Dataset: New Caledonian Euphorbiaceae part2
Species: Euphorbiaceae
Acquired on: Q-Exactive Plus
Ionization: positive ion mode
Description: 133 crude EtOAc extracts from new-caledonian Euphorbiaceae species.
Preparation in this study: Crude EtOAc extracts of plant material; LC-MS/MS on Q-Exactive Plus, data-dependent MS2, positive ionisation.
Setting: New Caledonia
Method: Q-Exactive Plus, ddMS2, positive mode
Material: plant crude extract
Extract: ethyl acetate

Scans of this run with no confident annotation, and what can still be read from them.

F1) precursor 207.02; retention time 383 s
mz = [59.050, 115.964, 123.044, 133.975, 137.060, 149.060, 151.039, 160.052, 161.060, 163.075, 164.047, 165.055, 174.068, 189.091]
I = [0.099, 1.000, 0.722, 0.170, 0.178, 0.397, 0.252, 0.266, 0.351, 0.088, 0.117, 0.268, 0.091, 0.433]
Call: Formula: undetermined. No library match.

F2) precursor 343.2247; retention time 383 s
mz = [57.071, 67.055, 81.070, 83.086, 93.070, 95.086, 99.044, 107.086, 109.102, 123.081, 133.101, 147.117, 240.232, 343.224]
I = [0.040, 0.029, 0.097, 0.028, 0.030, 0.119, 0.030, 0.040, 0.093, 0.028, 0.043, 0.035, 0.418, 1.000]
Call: Small ions: 147.117 C11H15+, 133.101 C10H13+, 109.102 C8H13+, 107.086 C8H11+, 99.044 C5H7O2+, 95.086 C7H11+, 93.070 C7H9+, 83.086 C6H11+, 81.070 C6H9+, 67.055 C5H7+, 57.071 C4H9+. Formula: undetermined. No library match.

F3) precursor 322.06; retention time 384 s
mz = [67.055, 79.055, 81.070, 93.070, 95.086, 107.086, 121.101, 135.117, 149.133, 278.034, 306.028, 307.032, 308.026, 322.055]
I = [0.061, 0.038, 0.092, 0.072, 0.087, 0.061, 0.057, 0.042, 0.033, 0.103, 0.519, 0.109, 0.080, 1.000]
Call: Small ions: 107.086 C8H11+, 95.086 C7H11+, 93.070 C7H9+, 81.070 C6H9+, 79.055 C6H7+, 67.055 C5H7+. Formula: undetermined. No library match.

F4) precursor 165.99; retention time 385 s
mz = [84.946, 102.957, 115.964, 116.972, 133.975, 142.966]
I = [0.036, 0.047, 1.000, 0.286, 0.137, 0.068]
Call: Likely inorganic or metal-containing ion. Confidence 0.80.

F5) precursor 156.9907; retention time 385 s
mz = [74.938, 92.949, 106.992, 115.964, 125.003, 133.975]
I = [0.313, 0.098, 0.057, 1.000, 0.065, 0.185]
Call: Likely inorganic or metal-containing ion. Confidence 0.80.

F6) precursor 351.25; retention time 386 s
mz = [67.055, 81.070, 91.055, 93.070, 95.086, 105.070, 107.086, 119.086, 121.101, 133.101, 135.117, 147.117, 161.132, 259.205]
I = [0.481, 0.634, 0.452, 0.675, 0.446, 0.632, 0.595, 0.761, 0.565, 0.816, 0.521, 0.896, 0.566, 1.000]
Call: Small ions: 147.117 C11H15+, 133.101 C10H13+, 119.086 C9H11+, 107.086 C8H11+, 105.070 C8H9+, 95.086 C7H11+, 93.070 C7H9+, 91.055 C7H7+, 81.070 C6H9+, 67.055 C5H7+. Possible markers: 91.055 (benzyl or tropylium). Formula: undetermined. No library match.

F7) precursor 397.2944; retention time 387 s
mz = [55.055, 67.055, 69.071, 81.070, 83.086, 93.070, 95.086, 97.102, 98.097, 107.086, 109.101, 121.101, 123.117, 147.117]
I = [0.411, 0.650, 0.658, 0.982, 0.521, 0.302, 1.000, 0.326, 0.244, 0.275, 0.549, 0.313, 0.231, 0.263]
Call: Small ions: 147.117 C11H15+, 123.117 C9H15+, 109.101 C8H13+, 107.086 C8H11+, 98.097 C6H12N+, 97.102 C7H13+, 95.086 C7H11+, 93.070 C7H9+, 83.086 C6H11+, 81.070 C6H9+, 69.071 C5H9+, 67.055 C5H7+. Formula: undetermined. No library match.

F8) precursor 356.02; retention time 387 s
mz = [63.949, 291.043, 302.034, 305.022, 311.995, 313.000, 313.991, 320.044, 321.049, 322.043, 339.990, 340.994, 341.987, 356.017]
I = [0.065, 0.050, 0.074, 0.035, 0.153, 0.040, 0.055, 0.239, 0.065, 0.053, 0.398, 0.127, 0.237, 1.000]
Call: Formula: undetermined. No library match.

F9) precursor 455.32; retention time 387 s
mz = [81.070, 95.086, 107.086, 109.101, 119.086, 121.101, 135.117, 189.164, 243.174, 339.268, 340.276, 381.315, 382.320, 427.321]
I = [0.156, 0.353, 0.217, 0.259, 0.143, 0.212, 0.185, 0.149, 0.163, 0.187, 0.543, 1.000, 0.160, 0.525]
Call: Small ions: 119.086 C9H11+, 109.101 C8H13+, 107.086 C8H11+, 95.086 C7H11+, 81.070 C6H9+. Formula: undetermined. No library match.

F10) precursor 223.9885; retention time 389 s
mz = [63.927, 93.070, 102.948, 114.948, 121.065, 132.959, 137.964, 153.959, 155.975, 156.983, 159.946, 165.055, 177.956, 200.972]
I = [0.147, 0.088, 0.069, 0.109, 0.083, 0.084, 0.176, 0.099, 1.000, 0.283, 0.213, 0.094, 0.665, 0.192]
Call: Likely inorganic or metal-containing ion. Confidence 0.80.

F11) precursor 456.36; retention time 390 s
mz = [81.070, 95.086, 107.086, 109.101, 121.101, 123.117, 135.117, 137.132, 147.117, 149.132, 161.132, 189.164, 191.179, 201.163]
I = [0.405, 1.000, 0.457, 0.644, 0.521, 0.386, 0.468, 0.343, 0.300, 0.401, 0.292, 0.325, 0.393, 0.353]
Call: Small ions: 161.132 C12H17+, 149.132 C11H17+, 147.117 C11H15+, 137.132 C10H17+, 123.117 C9H15+, 109.101 C8H13+, 107.086 C8H11+, 95.086 C7H11+, 81.070 C6H9+. Formula: undetermined. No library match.

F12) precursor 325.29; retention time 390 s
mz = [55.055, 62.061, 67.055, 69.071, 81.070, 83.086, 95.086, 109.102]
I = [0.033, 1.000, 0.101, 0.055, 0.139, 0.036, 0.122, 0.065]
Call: Small ions: 109.102 C8H13+, 95.086 C7H11+, 81.070 C6H9+, 69.071 C5H9+, 67.055 C5H7+, 62.061 C2H8NO+. Formula: undetermined. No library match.

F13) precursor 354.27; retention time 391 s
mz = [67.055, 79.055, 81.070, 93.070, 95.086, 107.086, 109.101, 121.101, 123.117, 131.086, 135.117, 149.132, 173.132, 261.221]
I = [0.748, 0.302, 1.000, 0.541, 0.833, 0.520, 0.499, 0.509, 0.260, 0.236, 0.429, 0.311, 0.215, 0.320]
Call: Small ions: 149.132 C11H17+, 131.086 C10H11+, 123.117 C9H15+, 109.101 C8H13+, 107.086 C8H11+, 95.086 C7H11+, 93.070 C7H9+, 81.070 C6H9+, 79.055 C6H7+, 67.055 C5H7+. Formula: undetermined. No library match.

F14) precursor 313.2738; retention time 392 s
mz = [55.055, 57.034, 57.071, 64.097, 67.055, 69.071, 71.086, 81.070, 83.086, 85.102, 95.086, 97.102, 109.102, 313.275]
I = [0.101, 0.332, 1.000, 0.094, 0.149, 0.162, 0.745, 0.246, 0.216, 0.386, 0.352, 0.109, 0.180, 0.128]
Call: Small ions: 109.102 C8H13+, 97.102 C7H13+, 95.086 C7H11+, 85.102 C6H13+, 83.086 C6H11+, 81.070 C6H9+, 71.086 C5H11+, 69.071 C5H9+, 67.055 C5H7+. Formula: undetermined. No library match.

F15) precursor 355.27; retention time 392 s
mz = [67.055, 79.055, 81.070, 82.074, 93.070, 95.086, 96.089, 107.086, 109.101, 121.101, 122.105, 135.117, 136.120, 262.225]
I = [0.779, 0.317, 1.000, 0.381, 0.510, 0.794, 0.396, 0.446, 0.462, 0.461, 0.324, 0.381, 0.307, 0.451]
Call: Small ions: 109.101 C8H13+, 107.086 C8H11+, 95.086 C7H11+, 93.070 C7H9+, 81.070 C6H9+, 79.055 C6H7+, 67.055 C5H7+. Formula: undetermined. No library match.

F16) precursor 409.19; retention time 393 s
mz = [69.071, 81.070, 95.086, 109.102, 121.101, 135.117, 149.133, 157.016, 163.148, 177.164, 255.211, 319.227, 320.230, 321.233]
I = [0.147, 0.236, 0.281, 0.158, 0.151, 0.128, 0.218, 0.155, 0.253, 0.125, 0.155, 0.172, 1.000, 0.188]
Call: Small ions: 163.148 C12H19+, 149.133 C11H17+, 109.102 C8H13+, 95.086 C7H11+, 81.070 C6H9+, 69.071 C5H9+. Formula: undetermined. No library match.

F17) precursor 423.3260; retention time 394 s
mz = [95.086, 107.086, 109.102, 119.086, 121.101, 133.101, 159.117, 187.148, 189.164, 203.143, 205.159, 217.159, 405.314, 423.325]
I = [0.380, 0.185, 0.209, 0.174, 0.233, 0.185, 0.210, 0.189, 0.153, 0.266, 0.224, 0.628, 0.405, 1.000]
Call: Small ions: 159.117 C12H15+, 133.101 C10H13+, 119.086 C9H11+, 109.102 C8H13+, 107.086 C8H11+, 95.086 C7H11+. Formula: undetermined. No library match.

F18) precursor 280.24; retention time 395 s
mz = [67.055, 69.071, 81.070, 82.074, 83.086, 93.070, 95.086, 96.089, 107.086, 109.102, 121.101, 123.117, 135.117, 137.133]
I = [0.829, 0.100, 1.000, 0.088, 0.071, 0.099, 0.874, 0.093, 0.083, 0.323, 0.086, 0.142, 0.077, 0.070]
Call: Small ions: 137.133 C10H17+, 123.117 C9H15+, 109.102 C8H13+, 107.086 C8H11+, 95.086 C7H11+, 93.070 C7H9+, 83.086 C6H11+, 81.070 C6H9+, 69.071 C5H9+, 67.055 C5H7+. Formula: undetermined. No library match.

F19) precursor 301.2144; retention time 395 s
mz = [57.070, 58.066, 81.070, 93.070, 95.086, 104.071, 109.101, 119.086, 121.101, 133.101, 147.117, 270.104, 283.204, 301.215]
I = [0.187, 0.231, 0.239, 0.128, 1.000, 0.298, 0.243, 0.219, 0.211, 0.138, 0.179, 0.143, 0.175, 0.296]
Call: Small ions: 147.117 C11H15+, 133.101 C10H13+, 119.086 C9H11+, 109.101 C8H13+, 104.071 C4H10NO2+, 95.086 C7H11+, 93.070 C7H9+, 81.070 C6H9+, 58.066 C3H8N+, 57.070 C4H9+. Formula: undetermined. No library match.

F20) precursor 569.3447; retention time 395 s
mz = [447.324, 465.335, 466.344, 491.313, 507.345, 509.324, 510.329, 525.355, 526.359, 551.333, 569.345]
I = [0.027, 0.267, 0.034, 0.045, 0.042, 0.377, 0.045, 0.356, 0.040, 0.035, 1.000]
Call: Formula: undetermined. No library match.

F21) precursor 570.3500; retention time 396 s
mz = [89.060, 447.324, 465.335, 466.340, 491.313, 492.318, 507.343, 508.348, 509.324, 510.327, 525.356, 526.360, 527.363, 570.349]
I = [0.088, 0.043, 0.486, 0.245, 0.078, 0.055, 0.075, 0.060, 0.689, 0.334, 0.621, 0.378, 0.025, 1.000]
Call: Tentative composition C32H50NaO7+. The selected precursor is its M+1 isotope peak. Confidence 0.58.

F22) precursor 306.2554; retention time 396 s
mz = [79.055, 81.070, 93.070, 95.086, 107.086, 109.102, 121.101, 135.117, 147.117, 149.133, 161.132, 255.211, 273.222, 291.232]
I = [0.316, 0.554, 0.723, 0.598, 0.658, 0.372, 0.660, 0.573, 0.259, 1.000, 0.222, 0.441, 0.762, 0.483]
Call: Small ions: 161.132 C12H17+, 149.133 C11H17+, 147.117 C11H15+, 109.102 C8H13+, 107.086 C8H11+, 95.086 C7H11+, 93.070 C7H9+, 81.070 C6H9+, 79.055 C6H7+. Formula: undetermined. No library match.

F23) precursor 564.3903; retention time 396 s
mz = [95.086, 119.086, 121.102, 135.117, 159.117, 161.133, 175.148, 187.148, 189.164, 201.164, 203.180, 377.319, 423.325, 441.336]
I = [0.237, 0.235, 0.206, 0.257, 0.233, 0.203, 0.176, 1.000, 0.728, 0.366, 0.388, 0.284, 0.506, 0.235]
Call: Small ions: 161.133 C12H17+, 119.086 C9H11+, 95.086 C7H11+. Formula: undetermined. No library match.

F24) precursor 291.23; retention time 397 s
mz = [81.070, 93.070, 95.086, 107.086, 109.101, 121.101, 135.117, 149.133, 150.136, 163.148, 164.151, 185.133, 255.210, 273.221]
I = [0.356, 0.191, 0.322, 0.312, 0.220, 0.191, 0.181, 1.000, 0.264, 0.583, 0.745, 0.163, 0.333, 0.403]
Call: Small ions: 163.148 C12H19+, 149.133 C11H17+, 109.101 C8H13+, 95.086 C7H11+, 81.070 C6H9+. Formula: undetermined. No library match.

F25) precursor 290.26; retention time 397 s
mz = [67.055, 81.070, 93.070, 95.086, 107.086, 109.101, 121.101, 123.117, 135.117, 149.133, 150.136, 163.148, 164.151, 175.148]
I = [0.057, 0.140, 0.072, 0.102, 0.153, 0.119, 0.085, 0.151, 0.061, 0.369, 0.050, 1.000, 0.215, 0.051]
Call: Small ions: 163.148 C12H19+, 149.133 C11H17+, 123.117 C9H15+, 109.101 C8H13+, 107.086 C8H11+, 95.086 C7H11+, 93.070 C7H9+, 81.070 C6H9+, 67.055 C5H7+. Formula: undetermined. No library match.

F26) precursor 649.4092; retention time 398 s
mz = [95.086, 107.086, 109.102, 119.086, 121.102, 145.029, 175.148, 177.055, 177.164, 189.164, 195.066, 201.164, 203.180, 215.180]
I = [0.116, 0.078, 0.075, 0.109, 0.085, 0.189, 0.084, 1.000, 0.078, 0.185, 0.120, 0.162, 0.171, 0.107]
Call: Small ions: 119.086 C9H11+, 109.102 C8H13+, 107.086 C8H11+, 95.086 C7H11+. Formula: undetermined. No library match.

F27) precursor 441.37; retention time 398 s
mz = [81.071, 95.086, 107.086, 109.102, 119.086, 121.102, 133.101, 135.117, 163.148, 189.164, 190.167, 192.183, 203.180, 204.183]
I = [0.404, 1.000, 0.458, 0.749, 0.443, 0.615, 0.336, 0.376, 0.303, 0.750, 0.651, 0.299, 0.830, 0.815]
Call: Small ions: 163.148 C12H19+, 133.101 C10H13+, 119.086 C9H11+, 109.102 C8H13+, 107.086 C8H11+, 95.086 C7H11+, 81.071 C6H9+. Formula: undetermined. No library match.

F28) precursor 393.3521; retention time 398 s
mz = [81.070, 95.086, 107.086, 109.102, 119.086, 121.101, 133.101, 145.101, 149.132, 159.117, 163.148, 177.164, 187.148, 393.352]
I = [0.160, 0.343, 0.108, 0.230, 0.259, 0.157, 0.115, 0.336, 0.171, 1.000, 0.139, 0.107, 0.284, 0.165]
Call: Small ions: 163.148 C12H19+, 159.117 C12H15+, 149.132 C11H17+, 145.101 C11H13+, 133.101 C10H13+, 119.086 C9H11+, 109.102 C8H13+, 107.086 C8H11+, 95.086 C7H11+, 81.070 C6H9+. Formula: undetermined. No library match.

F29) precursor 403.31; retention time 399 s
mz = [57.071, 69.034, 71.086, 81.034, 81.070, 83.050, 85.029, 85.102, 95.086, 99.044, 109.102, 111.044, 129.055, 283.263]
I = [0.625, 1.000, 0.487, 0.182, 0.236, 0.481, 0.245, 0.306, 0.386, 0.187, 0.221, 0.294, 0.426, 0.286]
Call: Small ions: 129.055 C6H9O3+, 111.044 C6H7O2+, 109.102 C8H13+, 99.044 C5H7O2+, 95.086 C7H11+, 85.102 C6H13+, 85.029 C4H5O2+, 83.050 C5H7O+, 81.070 C6H9+, 81.034 C5H5O+, 71.086 C5H11+, 69.034 C4H5O+. Formula: undetermined. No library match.
